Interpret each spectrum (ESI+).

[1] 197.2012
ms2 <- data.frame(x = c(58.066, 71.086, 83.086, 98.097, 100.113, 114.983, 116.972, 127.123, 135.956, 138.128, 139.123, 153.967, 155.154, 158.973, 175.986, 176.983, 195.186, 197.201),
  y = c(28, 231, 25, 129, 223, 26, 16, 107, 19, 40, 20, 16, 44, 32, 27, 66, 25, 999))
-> C12H25N2+; most likely C12H24N2 as [M+H]+. No structure assigned. RT = 771 s CE 30.
Peaks: 58.066: C3H8N+ (C9H17N lost); 71.086: C5H11+ (C7H14N2 lost); 83.086: C6H11+ (C6H14N2 lost); 98.097: C6H12N+ (C6H13N lost); 100.113: C6H14N+ (C6H11N lost); 127.123: C7H15N2+ (C5H10 lost); 138.128: C9H16N+ (C3H9N lost); 139.123: C8H15N2+ (C4H10 lost); 155.154: C9H19N2+ (C3H6 lost); 197.201: precursor

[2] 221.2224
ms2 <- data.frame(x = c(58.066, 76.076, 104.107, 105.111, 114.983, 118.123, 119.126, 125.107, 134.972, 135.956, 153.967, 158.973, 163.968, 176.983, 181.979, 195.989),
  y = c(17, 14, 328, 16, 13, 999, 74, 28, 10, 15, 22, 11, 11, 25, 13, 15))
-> Low-mass fragments fit 118.123 C6H16NO+, 104.107 C5H14NO+. Possible markers: 104.107 (choline). No confident formula. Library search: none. RT = 771 s CE 30.

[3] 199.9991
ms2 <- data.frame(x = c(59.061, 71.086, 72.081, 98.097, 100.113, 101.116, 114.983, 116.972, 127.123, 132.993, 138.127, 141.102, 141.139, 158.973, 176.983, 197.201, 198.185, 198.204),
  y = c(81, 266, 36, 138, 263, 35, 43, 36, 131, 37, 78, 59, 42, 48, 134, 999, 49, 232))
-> No confident formula. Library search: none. RT = 771 s CE 30.

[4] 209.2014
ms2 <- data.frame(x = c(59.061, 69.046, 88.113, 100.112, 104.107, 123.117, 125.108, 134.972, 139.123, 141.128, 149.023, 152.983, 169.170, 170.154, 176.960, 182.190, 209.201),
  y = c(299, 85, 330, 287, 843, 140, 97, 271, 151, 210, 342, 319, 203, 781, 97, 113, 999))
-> Ion formula probably C13H25N2+. The call may need more than this one scan. Much of the strong signal is not assigned to this ion. RT = 771 s CE 30.

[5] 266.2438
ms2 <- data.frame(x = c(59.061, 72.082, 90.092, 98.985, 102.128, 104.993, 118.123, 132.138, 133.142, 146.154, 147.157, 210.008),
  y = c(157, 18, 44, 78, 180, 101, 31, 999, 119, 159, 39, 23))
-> Low-mass fragments fit 132.138 C7H18NO+, 102.128 C6H16N+, 59.061 C2H7N2+. No confident formula. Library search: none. RT = 771 s CE 30.

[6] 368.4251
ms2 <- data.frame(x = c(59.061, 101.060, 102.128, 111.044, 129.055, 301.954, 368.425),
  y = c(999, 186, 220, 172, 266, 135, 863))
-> Low-mass fragments fit 102.128 C6H16N+, 101.060 C5H9O2+. No confident formula. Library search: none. RT = 771 s CE 30.

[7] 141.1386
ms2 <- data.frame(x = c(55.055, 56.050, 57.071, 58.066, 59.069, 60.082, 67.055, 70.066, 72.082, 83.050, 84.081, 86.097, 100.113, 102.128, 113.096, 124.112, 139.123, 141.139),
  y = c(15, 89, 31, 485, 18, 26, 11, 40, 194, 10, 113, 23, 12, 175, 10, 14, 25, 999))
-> C8H17N2+; most likely C8H16N2 as [M+H]+. No structure assigned. RT = 772 s CE 30.
Peaks: 56.050: C3H6N+ (C5H11N lost); 57.071: C4H9+ (C4H8N2 lost); 58.066: C3H8N+ (C5H9N lost); 60.082: C3H10N+ (C5H7N lost); 70.066: C4H8N+ (C4H9N lost); 72.082: C4H10N+ (C4H7N lost); 84.081: C5H10N+ (C3H7N lost); 86.097: C5H12N+ (C3H5N lost); 102.128: C6H16N+ (C2HN lost); 141.139: precursor

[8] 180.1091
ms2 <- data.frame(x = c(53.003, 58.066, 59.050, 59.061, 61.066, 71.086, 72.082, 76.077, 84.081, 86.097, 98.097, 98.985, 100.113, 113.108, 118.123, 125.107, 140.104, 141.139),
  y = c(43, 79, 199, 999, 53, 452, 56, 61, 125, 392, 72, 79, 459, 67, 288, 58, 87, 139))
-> Low-mass fragments fit 125.107 C7H13N2+, 113.108 C6H13N2+. No confident formula. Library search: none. RT = 773 s CE 30.

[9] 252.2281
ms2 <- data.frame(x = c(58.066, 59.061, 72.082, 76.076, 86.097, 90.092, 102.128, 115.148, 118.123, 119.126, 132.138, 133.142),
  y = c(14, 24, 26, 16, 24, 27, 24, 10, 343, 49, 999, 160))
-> Low-mass fragments fit 132.138 C7H18NO+, 118.123 C6H16NO+. No confident formula. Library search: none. RT = 773 s CE 30.

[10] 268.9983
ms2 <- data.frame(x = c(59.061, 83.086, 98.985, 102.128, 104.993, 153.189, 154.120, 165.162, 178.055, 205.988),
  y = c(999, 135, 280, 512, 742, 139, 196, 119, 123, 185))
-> No confident formula. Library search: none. The spectrum may be mixed. RT = 773 s CE 30.

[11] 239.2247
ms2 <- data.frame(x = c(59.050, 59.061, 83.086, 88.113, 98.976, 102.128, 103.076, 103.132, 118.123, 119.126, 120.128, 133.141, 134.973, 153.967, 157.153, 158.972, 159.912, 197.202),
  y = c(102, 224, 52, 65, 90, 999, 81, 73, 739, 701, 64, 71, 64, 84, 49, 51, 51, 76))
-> Low-mass fragments fit 102.128 C6H16N+, 88.113 C5H14N+. No confident formula. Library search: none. RT = 773 s CE 30.

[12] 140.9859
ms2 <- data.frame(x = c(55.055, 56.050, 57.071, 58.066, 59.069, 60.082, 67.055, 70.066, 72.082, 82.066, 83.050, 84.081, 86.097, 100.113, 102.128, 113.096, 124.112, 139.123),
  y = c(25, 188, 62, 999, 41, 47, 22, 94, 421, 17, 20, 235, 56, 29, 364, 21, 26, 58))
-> No confident formula. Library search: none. The spectrum may be mixed. RT = 773 s CE 30.

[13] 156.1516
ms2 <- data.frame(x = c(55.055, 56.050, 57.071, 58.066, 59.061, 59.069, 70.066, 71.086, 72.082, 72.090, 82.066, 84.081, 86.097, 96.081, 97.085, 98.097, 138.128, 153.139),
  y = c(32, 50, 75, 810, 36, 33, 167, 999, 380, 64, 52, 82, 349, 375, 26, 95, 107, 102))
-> Low-mass fragments fit 98.097 C6H12N+, 96.081 C6H10N+, 86.097 C5H12N+, 84.081 C5H10N+, 82.066 C5H8N+, 72.082 C4H10N+, 71.086 C5H11+, 70.066 C4H8N+. Possible markers: 86.097 (leucine or isoleucine immonium), 70.066 (proline immonium). No confident formula. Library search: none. The spectrum may be mixed. RT = 773 s CE 30.

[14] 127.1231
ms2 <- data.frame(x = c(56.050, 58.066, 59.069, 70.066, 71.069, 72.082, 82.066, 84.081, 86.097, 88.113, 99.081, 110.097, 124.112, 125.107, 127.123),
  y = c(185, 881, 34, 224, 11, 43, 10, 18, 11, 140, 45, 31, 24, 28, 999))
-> C7H15N2+; most likely C7H14N2 as [M+H]+. No structure assigned. RT = 774 s CE 30.
Peaks: 56.050: C3H6N+ (C4H9N lost); 58.066: C3H8N+ (C4H7N lost); 70.066: C4H8N+ (C3H7N lost); 72.082: C4H10N+ (C3H5N lost); 88.113: C5H14N+ (C2HN lost); 127.123: precursor

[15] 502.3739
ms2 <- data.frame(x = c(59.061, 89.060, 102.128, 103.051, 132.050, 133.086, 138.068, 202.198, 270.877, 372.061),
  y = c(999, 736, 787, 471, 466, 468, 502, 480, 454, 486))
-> Ion formula probably C27H52NO7+. This scan alone may not settle the call. RT = 774 s CE 30.

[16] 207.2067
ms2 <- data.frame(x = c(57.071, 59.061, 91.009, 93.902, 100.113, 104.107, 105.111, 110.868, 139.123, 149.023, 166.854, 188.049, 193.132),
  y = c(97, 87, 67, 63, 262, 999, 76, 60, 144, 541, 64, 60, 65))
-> The ion at 104.107 would be the monomer if this is a proton-bound dimer. Low-mass fragments fit 104.107 C5H14NO+. Possible markers: 104.107 (choline). No confident formula. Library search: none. RT = 775 s CE 30.

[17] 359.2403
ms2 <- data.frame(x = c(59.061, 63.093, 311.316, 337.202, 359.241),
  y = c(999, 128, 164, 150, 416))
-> Ion formula probably C17H36NaO6+. Another ion of the same compound would help confirm this. Much of the strong signal is not assigned to this ion. RT = 775 s CE 30.

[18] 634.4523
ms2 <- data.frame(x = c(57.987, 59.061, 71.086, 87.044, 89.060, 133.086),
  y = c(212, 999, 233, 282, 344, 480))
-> Ion formula probably C33H64NO10+. RT = 776 s CE 30.
Peaks: 71.086: C5H11+; 87.044: C4H7O2+; 89.060: C4H9O2+; 133.086: C6H13O3+

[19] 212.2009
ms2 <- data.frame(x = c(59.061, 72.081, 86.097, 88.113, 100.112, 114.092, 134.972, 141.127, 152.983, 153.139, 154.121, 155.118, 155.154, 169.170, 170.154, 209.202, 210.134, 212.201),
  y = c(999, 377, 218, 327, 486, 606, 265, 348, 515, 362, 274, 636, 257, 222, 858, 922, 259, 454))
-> C13H26NO+; most likely C13H25NO as [M+H]+. No structure assigned. Much of the strong signal is not assigned to this ion. RT = 776 s CE 30.

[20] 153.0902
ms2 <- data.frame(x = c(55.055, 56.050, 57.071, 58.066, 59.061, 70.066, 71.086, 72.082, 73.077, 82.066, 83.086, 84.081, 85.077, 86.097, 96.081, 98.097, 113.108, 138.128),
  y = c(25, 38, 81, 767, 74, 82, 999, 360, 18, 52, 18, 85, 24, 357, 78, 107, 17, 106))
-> Low-mass fragments fit 96.081 C6H10N+, 84.081 C5H10N+, 82.066 C5H8N+, 72.082 C4H10N+, 71.086 C5H11+. No confident formula. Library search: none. The spectrum may be mixed. RT = 776 s CE 30.

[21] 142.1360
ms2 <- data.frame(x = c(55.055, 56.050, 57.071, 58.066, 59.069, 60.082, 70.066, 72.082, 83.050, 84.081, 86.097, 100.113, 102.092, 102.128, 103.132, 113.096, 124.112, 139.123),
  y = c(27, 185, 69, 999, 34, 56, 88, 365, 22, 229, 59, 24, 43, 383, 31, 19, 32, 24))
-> Low-mass fragments fit 86.097 C5H12N+, 84.081 C5H10N+, 72.082 C4H10N+, 70.066 C4H8N+. Possible markers: 84.081 (lysine or pipecolate immonium). No confident formula. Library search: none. The spectrum may be mixed. RT = 776 s CE 30.

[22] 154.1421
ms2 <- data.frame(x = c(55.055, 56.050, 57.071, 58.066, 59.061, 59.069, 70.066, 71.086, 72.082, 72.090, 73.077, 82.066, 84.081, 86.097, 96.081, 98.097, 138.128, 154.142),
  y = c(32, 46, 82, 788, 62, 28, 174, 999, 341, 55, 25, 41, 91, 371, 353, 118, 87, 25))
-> Composition C9H17N2+; not identified further. The selected precursor is its M+1 isotope peak. RT = 777 s CE 30.

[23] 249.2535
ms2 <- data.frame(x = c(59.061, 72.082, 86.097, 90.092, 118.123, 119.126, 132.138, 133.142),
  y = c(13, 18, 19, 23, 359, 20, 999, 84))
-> Low-mass fragments fit 132.138 C7H18NO+, 118.123 C6H16NO+. No confident formula. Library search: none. RT = 777 s CE 30.

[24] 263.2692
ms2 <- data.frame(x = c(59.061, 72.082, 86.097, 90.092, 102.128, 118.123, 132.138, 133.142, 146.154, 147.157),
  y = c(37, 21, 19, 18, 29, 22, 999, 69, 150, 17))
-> C14H35N2O2+; most likely C7H17NO as [2M+H]+. No structure assigned. Likely class: Organonitrogen compounds. Another ion of the same compound would help confirm this. RT = 778 s CE 30.
Peaks: 132.138: C7H18NO+ (C7H17NO lost); 146.154: C8H20NO+ (C6H15NO lost)

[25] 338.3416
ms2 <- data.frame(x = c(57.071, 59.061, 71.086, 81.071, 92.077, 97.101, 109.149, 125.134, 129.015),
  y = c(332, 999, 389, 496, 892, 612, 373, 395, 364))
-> Composition C22H44NO+; not identified further. This scan alone may not settle the call. Much of the strong signal is not assigned to this ion. RT = 778 s CE 30.

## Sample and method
Sample origin: Homo sapiens
Acquired on: Thermo Q Exactive Orbitrap
Study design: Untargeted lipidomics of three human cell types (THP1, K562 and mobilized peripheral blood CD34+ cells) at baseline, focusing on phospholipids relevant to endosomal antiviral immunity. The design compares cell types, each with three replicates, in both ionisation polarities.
Material: cultured cells
Strain: mobilized peripheral blood CD34+ cells
Run details: chromatography: Reversed phase; ACQUITY UPLC HSS T3 (150 x 2.1mm,1.8um); group: mPB-CD34+
Dataset: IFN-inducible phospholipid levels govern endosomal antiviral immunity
